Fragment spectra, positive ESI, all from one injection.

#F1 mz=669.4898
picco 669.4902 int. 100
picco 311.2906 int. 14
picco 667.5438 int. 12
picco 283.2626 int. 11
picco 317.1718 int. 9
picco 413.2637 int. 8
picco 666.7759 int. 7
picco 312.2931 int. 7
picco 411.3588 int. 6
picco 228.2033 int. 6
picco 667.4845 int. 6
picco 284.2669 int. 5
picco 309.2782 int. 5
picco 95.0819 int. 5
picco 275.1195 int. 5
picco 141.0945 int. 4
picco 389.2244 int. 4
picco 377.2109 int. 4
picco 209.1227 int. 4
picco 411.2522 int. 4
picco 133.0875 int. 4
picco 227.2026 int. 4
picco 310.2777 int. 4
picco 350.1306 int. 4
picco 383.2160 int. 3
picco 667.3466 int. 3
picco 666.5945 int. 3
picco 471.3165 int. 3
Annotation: Ion formula probably C36H70NaO9+. This ion alone may not settle the call. tR 9.0 min.

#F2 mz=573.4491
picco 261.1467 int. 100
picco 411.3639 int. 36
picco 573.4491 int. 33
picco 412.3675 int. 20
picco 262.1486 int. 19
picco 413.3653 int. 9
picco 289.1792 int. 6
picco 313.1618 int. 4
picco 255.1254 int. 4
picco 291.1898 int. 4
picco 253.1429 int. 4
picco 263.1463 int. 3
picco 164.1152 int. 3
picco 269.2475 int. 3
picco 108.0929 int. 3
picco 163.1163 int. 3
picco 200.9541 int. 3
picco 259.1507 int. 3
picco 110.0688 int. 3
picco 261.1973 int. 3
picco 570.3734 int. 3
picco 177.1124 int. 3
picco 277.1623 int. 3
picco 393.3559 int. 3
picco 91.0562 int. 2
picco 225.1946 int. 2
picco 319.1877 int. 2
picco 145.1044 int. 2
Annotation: Ion formula probably C36H61O5+. This scan alone may not settle the call. tR 9.2 min.

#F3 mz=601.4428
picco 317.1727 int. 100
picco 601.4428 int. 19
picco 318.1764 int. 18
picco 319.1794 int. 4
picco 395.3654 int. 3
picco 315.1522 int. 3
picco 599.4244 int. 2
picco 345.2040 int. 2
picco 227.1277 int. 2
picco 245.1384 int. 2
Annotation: Ion formula probably C37H61O6+. This scan alone may not settle the call. Estimated probability 0.76. tR 9.0 min.
Peaks: m/z 601.4428 C37H61O6+ (precursor); m/z 317.1727 C19H25O4+

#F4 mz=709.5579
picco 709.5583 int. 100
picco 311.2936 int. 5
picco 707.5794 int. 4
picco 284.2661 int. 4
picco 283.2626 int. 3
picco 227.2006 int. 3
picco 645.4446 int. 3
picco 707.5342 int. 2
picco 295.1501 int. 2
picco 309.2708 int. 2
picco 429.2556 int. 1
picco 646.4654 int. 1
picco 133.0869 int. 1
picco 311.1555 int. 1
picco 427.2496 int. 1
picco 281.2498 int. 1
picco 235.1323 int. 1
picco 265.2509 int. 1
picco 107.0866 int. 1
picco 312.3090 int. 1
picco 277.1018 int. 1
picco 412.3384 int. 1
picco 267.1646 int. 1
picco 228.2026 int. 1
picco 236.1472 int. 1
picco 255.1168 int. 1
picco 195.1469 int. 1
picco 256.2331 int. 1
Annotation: Small ions: 133.0869 C6H13O3+. tR 9.2 min.

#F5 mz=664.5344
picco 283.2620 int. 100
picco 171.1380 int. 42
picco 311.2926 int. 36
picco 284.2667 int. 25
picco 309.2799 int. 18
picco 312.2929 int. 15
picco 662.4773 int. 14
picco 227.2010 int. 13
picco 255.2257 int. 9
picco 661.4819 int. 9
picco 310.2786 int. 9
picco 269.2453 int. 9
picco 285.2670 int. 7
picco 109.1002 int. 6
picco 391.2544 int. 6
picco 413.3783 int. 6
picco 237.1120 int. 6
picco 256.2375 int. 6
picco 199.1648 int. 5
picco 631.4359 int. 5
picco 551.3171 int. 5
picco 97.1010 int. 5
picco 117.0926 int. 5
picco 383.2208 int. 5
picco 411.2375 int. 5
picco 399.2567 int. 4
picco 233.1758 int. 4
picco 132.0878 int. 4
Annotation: Ion formula probably C36H74NO9+. Estimated probability 0.53. tR 9.0 min.
Peaks: m/z 399.2567 C18H39O9+; m/z 311.2926 C20H39O2+; m/z 309.2799 C20H37O2+; m/z 237.1120 C13H17O4+; m/z 233.1758 C12H25O4+; m/z 227.2010 C14H27O2+; m/z 171.1380 C10H19O2+; m/z 109.1002 C8H13+; m/z 97.1010 C7H13+

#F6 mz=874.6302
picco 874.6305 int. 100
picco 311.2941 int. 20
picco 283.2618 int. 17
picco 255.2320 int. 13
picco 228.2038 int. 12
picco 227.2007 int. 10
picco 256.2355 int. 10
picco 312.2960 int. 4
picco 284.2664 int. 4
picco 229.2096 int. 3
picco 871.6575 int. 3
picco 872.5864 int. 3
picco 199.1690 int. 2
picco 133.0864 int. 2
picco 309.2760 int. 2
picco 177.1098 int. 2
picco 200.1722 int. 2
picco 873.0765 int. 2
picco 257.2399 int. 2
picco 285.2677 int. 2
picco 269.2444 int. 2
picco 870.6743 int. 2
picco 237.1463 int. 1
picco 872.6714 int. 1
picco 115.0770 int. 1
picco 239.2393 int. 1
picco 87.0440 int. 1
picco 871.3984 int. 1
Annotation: Small ions: 133.0864 C6H13O3+, 87.0440 C4H7O2+. tR 9.2 min.

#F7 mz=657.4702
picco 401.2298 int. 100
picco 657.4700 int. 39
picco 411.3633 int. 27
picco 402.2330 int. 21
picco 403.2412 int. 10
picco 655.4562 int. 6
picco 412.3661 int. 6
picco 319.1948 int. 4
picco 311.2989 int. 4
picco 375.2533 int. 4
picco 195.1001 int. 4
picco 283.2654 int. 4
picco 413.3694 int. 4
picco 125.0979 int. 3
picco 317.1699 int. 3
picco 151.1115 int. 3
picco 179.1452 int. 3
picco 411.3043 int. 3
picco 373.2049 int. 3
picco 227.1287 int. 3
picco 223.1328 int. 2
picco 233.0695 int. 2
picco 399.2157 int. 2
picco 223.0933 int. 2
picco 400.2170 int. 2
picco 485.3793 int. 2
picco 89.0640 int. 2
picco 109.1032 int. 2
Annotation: Likely formula C38H66O7 ([M+Na]+, ion C38H66NaO7+). This scan alone may not settle the call. Estimated probability 0.87. tR 9.0 min.
Peaks: m/z 657.4700 C38H66NaO7+ (precursor); m/z 411.3633 C29H47O+; m/z 401.2298 C22H34NaO5+

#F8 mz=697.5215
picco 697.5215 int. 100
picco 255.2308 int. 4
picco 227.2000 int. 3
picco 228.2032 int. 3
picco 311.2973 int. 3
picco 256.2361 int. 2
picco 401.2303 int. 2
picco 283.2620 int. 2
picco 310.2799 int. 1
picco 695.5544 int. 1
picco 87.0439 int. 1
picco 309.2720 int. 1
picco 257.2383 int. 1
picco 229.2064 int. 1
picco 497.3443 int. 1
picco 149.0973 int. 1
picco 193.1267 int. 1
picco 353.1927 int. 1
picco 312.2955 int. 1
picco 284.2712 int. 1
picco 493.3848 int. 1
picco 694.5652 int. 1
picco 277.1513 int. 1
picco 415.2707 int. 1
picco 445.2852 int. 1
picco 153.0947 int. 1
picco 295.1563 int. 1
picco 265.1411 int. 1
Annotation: Composition C38H74NaO9+; not identified further. This ion alone may not settle the call. tR 9.3 min.

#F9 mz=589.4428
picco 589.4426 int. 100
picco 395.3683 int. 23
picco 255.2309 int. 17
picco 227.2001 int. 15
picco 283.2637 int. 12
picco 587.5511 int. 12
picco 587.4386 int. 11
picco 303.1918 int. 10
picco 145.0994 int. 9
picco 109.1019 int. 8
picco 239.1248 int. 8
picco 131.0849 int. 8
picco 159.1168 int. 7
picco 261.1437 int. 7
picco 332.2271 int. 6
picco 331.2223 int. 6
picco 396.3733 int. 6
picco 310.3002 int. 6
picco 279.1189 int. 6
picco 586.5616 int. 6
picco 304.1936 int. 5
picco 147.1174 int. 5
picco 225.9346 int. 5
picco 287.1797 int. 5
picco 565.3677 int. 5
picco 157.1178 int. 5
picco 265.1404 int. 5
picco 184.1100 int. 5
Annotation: Ion formula probably C36H61O6+. This scan alone may not settle the call. tR 9.3 min.

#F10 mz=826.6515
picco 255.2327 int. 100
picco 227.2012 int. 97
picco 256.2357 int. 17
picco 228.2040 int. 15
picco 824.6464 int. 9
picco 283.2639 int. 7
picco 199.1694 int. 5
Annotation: Ion formula probably C44H90NO12+. What was isolated is the M+2 isotope of that ion. Estimated probability 0.58. tR 9.2 min.

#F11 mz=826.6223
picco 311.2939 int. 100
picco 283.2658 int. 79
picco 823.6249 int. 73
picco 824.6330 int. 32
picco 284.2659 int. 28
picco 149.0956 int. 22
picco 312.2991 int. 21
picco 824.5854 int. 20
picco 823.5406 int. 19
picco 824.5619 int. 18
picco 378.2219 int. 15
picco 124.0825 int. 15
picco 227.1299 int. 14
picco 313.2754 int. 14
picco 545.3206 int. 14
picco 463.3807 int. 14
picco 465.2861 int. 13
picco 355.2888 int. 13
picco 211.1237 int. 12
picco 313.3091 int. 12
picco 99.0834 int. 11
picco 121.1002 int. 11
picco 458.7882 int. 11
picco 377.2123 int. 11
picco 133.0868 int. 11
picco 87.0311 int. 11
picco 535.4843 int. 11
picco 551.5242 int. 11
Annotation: Small ions: 133.0868 C6H13O3+. tR 8.9 min.

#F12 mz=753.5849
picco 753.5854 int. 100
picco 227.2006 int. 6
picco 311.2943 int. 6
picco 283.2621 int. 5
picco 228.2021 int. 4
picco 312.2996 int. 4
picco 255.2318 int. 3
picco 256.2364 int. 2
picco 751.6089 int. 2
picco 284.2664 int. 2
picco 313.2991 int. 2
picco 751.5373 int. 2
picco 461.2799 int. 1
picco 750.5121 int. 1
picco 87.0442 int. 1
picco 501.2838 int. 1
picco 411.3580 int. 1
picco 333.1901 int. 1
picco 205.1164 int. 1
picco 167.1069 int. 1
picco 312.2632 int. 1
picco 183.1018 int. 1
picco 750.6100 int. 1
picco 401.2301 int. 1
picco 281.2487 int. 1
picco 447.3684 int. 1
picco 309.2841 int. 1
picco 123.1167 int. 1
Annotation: Small ions: 123.1167 C9H15+, 87.0442 C4H7O2+. tR 9.0 min.

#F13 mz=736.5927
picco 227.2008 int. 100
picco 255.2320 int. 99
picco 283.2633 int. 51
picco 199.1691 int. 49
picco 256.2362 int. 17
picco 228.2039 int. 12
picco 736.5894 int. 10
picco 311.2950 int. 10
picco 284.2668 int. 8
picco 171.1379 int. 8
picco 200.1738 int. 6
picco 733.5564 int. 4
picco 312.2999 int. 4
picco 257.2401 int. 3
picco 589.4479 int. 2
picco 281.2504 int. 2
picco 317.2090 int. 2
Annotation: Likely formula C40H78O10 ([M+NH4]+, ion C40H82NO10+). Likely class: Glycerolipids. This scan alone may not settle the call. Estimated probability 0.88. tR 9.3 min.
Peaks: m/z 736.5894 C40H82NO10+ (precursor); m/z 311.2950 C20H39O2+; m/z 255.2320 C16H31O2+; m/z 227.2008 C14H27O2+; m/z 199.1691 C12H23O2+; m/z 171.1379 C10H19O2+
Candidates for C40H78O10 [M+NH4]+, with the chance of each: CCCCCCCCCCCCCC(=O)OCCOCCOCCOCCOCCOCCOCCOC(=O)CCCCCCCCCCC (in silico), p=15%; something else, p=85%

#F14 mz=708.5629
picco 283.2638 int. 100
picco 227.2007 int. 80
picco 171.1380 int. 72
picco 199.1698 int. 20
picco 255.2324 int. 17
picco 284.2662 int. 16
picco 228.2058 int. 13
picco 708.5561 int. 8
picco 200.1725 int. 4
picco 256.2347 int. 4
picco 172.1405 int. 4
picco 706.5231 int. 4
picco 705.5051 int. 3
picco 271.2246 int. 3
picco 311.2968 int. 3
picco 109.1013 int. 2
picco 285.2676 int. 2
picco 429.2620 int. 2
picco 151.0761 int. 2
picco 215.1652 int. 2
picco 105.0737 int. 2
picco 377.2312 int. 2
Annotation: Likely formula C38H74O10 ([M+NH4]+, ion C38H78NO10+). Estimated probability 0.82. tR 8.9 min.
Peaks: m/z 708.5561 C38H78NO10+ (precursor); m/z 255.2324 C16H31O2+; m/z 227.2007 C14H27O2+; m/z 199.1698 C12H23O2+; m/z 171.1380 C10H19O2+
Candidates for C38H74O10 [M+NH4]+, with the chance of each: CCCCCCCCCCCC(=O)OCCOCCOCCOCCOCCOCCOCCOC(=O)CCCCCCCCCCC, p=30%; CCCCCCCCCCCCCCCC(=O)OCCOCCOCCOCCOCCOCCOCCOC(=O)CCCCCCC, p=27%; something else, p=43%

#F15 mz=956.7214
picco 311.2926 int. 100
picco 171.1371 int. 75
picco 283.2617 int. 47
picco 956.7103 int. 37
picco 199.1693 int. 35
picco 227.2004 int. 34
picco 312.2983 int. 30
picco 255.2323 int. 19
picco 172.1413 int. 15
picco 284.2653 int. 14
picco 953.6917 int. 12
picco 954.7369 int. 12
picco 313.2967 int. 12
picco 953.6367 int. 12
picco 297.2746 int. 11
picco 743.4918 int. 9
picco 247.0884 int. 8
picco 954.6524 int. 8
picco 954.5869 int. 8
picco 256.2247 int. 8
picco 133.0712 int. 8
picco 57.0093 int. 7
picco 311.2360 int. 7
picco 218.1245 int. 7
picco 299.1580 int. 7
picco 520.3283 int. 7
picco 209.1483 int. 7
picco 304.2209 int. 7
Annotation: Likely formula C50H98O15 ([M+NH4]+, ion C50H102NO15+). Likely class: Glycerolipids. This scan alone may not settle the call. Estimated probability 0.85. tR 9.1 min.
Peaks: m/z 311.2926 C20H39O2+; m/z 311.2360 C22H31O+; m/z 255.2323 C16H31O2+; m/z 227.2004 C14H27O2+; m/z 199.1693 C12H23O2+; m/z 171.1371 C10H19O2+
Candidates for C50H98O15 [M+NH4]+, with the chance of each: CCCCCCCCCCCCCC(=O)OCCOCCOCCOCCOCCOCCOCCOCCOCCOCCOCCOCCOC(=O)CCCCCCCCCCC (in silico), p=18%; something else, p=82%

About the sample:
Source: Homo sapiens
Instrument: maXis
Preparation in this study: Skin sampled with 50% ethanol-soaked cotton swabs, extracted with 100% methanol, internal standards sulfamethizole and sulfachloropyridazine; reverse-phase C18 LC-MS, ESI positive, maXis Impact HD.
Run details: treatment: immunosuppressant therapy after organ transplant; method: reverse phase C18, ESI positive, maXis Impact HD; side: Right; time: lab visit; material: face skin swab; clinical group: transplant recipients, chronic illness; extract: methanol 100%
Project: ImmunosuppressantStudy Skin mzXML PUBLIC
